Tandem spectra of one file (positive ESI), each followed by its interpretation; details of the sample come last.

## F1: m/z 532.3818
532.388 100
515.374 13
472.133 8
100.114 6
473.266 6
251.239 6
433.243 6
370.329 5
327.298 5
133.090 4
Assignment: Mass differences fit C6H10O5 to 370.329. No confident formula. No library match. RT 4.2 min.

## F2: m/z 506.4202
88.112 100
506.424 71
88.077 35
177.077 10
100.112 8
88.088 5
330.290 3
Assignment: Fragments with one fitting formula: 100.112 C6H14N+, 88.112 C5H14N+, 88.077 C4H10NO+. No confident formula. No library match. RT 4.8 min.

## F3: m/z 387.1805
387.181 100 C22H27O6+ (precursor)
105.071 82 C8H9+
121.066 8 C8H9O+
281.102 4 C14H17O6+ (loss of C8H10)
263.094 3
369.168 3
119.050 3
267.121 3
Assignment: [M+H]+ of C22H26O6; best candidate, uncertain: Cc1ccc(C2OC3COC(c4ccc(C)cc4)OC3C(C(O)CO)O2)cc1. This scan alone may not settle the call. RT 0.5 min.
Chance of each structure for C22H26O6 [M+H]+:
  Cc1ccc(C2OC3COC(c4ccc(C)cc4)OC3C(C(O)CO)O2)cc1: 53%
  Cc1ccc(COC2OC3COC(c4ccc(C)cc4)OC3C(O)C2O)cc1: 4%
  something else: 43%

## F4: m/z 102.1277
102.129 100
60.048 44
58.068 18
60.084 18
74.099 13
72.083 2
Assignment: Best ion formula, uncertain: C6H16N+. RT 8.4 min.

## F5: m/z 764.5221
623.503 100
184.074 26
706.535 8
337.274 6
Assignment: Ion formula C43H75NO8P+; adduct and structure open. RT 6.0 min.

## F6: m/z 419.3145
419.316 100 C26H43O4+ (precursor)
149.024 90 C8H5O3+
275.166 20 C17H23O3+ (loss of C9H20O)
127.149 17 C9H19+
293.177 16 C17H25O4+ (loss of C9H18)
71.088 13
85.103 13
57.073 11
167.035 5 C8H7O4+
Assignment: Likely Diisononyl phthalate, CC(C)CCCCCCOC(=O)c1ccccc1C(=O)OCCCCCCC(C)C or a close isomer (C26H42O4, [M+H]+). Likely class: Benzene and substituted derivatives. RT 4.7 min.
Chance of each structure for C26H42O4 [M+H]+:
  Diisononyl phthalate, CC(C)CCCCCCOC(=O)c1ccccc1C(=O)OCCCCCCC(C)C: 76%
  Bis(3,5,5-trimethylhexyl) phthalate, CC(CCOC(=O)c1ccccc1C(=O)OCCC(C)CC(C)(C)C)CC(C)(C)C: 8%
  something else: 16%

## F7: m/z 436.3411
436.342 100 C26H46NO4+ (precursor)
391.285 78 C24H39O4+ (loss of C2H7N)
149.023 58 C8H5O3+
279.156 11
335.213 7
376.021 4
167.039 3
71.088 3
167.027 2
Assignment: Best ion formula, uncertain: C26H46NO4+. This scan alone may not settle the call. RT 3.4 min.

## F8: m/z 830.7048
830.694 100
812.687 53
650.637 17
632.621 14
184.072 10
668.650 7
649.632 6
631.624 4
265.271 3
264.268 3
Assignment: Ion formula C48H96NO9+; adduct and structure open. This scan alone may not settle the call. RT 8.2 min.

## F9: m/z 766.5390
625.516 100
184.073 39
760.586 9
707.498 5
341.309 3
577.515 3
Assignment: Ion formula C43H77NO8P+; adduct and structure open. RT 6.6 min.

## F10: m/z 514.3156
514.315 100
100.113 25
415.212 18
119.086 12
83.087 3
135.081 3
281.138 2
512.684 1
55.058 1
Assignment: Fragments with one fitting formula: 135.081 C9H11O+, 119.086 C9H11+. No confident formula. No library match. RT 0.6 min.

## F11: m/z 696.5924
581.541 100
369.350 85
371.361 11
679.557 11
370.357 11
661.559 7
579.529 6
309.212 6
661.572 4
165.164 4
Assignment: Best ion formula, uncertain: C45H78NO4+. This spectrum alone may not be enough to confirm it. RT 8.5 min.

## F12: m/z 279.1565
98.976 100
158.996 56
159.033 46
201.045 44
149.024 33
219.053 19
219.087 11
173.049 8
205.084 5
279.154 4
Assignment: Reads as calcium adduct ion (CaC10H27N2O4+). RT 8.2 min.

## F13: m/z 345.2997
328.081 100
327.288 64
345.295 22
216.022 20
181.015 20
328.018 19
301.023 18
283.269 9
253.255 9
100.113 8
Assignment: Ion formula C20H41O4+; adduct and structure open. This scan alone may not settle the call. Much of the strong signal is not assigned to this ion. RT 3.1 min.

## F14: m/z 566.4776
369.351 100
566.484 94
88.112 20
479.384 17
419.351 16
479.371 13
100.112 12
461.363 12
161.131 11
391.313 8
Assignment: Fragments with one fitting formula: 100.112 C6H14N+, 88.112 C5H14N+. No confident formula. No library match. RT 4.2 min.

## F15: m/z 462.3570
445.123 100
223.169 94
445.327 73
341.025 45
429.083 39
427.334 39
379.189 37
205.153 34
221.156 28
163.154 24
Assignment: Best ion formula, uncertain: C28H48NO4+. RT 1.1 min.

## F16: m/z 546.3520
546.353 100 C26H54NNaO7P+ (precursor)
487.280 38 C23H45NaO7P+ (loss of C3H9N)
341.306 14 C21H41O3+
146.982 8 C2H5NaO4P+
Assignment: Probably LPC 18:0, C26H54NO7P, as [M+Na]+. RT 2.2 min.

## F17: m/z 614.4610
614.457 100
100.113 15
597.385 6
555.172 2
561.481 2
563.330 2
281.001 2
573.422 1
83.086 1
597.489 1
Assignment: Fragments with one fitting formula: 100.113 C6H14N+, 83.086 C6H11+. No confident formula. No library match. RT 4.0 min.

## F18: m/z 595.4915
595.498 100 C36H67O6+ (precursor)
577.486 72 C36H65O5+ (loss of H2O)
559.472 43 C36H63O4+ (loss of 2 H2O)
560.479 24 C36H64O4+•
405.373 16 C27H49O2+ (loss of C9H18O4)
435.346 11 C27H47O4+ (loss of C9H20O2)
391.357 10 C26H47O2+
535.193 9
578.489 8
279.231 8 C18H31O2+
Assignment: Likely formula C36H66O6 ([M+H]+, ion C36H67O6+). RT 2.3 min.

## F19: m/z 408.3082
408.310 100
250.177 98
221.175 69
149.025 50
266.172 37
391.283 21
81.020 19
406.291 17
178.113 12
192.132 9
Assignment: Best ion formula, uncertain: C24H42NO4+. This scan alone may not settle the call. RT 2.9 min.

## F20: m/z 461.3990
461.400 100 C30H53O3+ (precursor)
429.372 41 C29H49O2+ (loss of CH4O)
419.354 20 C27H47O3+ (loss of C3H6)
177.092 12 C11H13O2+
401.379 10 C28H49O+ (loss of C2H4O2)
373.305 5
155.070 5 C8H11O3+
175.114 4
131.080 4
123.120 4
Assignment: Best ion formula, uncertain: C30H53O3+. RT 5.4 min.
Chance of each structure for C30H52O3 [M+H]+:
  COC1Cc2c(C)c(O)c(C)c(C)c2OC1(C)CCCC(C)CCCC(C)CCCC(C)C: 10%
  COCc1c(C)c(C)c(O)c2c1OC(C)(CCCC(C)CCCC(C)CCCC(C)C)CC2: 10%
  COCc1c(C)c2c(c(C)c1O)CCC(C)(CCCC(C)CCCC(C)CCCC(C)C)O2: 5%
  COC1(OC)CCC2(C)C(C1)C(=O)CC1C2CCC2(C)C(C(C)CCC(C)C(C)C)CCC12: 4%
  something else: 71%

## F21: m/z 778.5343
778.534 100 C42H78NNaO8P+ (precursor)
719.465 15 C39H69NaO8P+ (loss of C3H9N)
595.471 11
573.498 2
146.982 1 C2H5NaO4P+
573.477 1
184.074 1
Assignment: Best ion formula, uncertain: C42H78NNaO8P+. RT 5.7 min.

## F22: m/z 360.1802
163.075 100 C10H11O2+ (loss of C10H15NO3)
343.154 24 C20H23O5+ (loss of NH3)
105.034 22 C7H5O+
360.182 7 C20H26NO5+ (precursor)
Assignment: [M+NH4]+ of C20H22O5; a weak lead is Di(propylene glycol) dibenzoate, CC(COCC(C)OC(=O)c1ccccc1)OC(=O)c1ccccc1 or something close to it. RT 1.0 min.
Chance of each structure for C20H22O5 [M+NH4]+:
  Di(propylene glycol) dibenzoate, CC(COCC(C)OC(=O)c1ccccc1)OC(=O)c1ccccc1: 40%
  3-(3-benzoyloxypropoxy)propyl benzoate, O=C(OCCCOCCCOC(=O)c1ccccc1)c1ccccc1: 8%
  2-(2-benzoyloxypropoxy)propyl benzoate, CC(COC(=O)c1ccccc1)OCC(C)OC(=O)c1ccccc1: 4%
  2-(1-benzoyloxypropan-2-yloxy)propyl benzoate, CC(COC(=O)c1ccccc1)OC(C)COC(=O)c1ccccc1: 3%
  something else: 45%

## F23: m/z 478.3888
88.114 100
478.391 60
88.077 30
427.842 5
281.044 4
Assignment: Best ion formula, uncertain: C29H52NO4+. This scan alone may not settle the call. RT 8.4 min.

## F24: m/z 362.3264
327.289 100 C20H39O3+ (loss of H2O + NH3)
345.300 55 C20H41O4+ (loss of NH3)
253.251 20
362.330 14 C20H44NO4+ (precursor)
271.262 8
95.087 6 C7H11+
283.265 5 C18H35O2+ (loss of C2H9NO2)
109.102 3
85.103 3
71.089 3
Assignment: A weak lead: MG 17:0, C20H40O4, [M+NH4]+. This ion alone may not settle the call. RT 3.1 min.

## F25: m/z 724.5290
724.526 100 C41H75NO7P+ (precursor)
583.507 30 C39H67O3+ (loss of C2H8NO4P)
337.274 16 C21H37O3+
335.259 13 C21H35O3+
388.264 9
390.277 8 C20H41NO4P+
361.276 2 C23H37O3+
609.525 2
364.263 2
363.284 1
Assignment: A weak lead: PE O-36:5, C41H74NO7P, [M+H]+. RT 6.4 min.

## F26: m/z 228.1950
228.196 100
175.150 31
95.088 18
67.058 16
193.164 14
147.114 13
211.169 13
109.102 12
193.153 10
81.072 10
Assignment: Ion formula C13H26NO2+; adduct and structure open. This scan alone may not settle the call. RT 3.3 min.

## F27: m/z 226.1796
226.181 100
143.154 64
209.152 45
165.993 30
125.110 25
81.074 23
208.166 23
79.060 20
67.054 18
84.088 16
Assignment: Best ion formula, uncertain: C13H24NO2+. RT 3.3 min.

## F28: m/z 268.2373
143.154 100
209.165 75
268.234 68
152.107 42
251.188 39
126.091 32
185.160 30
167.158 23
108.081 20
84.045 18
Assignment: Mass differences fit C3H9N to 209.165. Fragments with one fitting formula: 143.154 C8H19N2+, 108.081 C7H10N+, 84.045 C4H6NO+. Possible markers: 84.045 (glutamate or glutamine fragment). Tentative formulas, best first: C15H30N3O+ (41% of fragment height). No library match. RT 3.0 min.

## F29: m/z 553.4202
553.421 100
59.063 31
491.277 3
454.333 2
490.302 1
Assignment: Best ion formula, uncertain: C31H57N2O6+. This ion alone may not settle the call. RT 4.8 min.

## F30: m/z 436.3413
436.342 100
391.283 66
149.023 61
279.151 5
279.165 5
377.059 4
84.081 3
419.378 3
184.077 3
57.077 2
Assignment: Best ion formula, uncertain: C26H46NO4+. This scan alone may not settle the call. RT 3.6 min.

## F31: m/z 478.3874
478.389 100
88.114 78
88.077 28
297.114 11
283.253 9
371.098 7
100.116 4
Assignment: Ion formula C29H52NO4+; adduct and structure open. This scan alone may not settle the call. RT 3.0 min.

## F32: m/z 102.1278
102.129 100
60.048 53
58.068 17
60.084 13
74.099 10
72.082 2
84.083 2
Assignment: Best ion formula, uncertain: C6H16N+. RT 7.9 min.

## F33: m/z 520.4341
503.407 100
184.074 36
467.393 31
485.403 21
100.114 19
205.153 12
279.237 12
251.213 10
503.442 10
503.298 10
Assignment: No confident formula. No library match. RT 2.9 min.

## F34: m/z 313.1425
149.023 100 C8H5O3+ (loss of C11H16O)
91.055 94 C7H7+
205.090 30
205.081 9
228.077 6
93.034 5 C6H5O+
296.220 4
242.199 4
239.077 4
200.068 4
Assignment: Likely Benzyl butyl phthalate, CCCCOC(=O)c1ccccc1C(=O)OCc1ccccc1 or a close isomer (C19H20O4, [M+H]+). Likely class: Benzene and substituted derivatives. RT 0.8 min.
Chance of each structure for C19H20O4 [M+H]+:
  Benzyl butyl phthalate, CCCCOC(=O)c1ccccc1C(=O)OCc1ccccc1: 44%
  something else: 56%

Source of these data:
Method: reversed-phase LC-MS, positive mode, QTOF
Run type: pooled QC
Title: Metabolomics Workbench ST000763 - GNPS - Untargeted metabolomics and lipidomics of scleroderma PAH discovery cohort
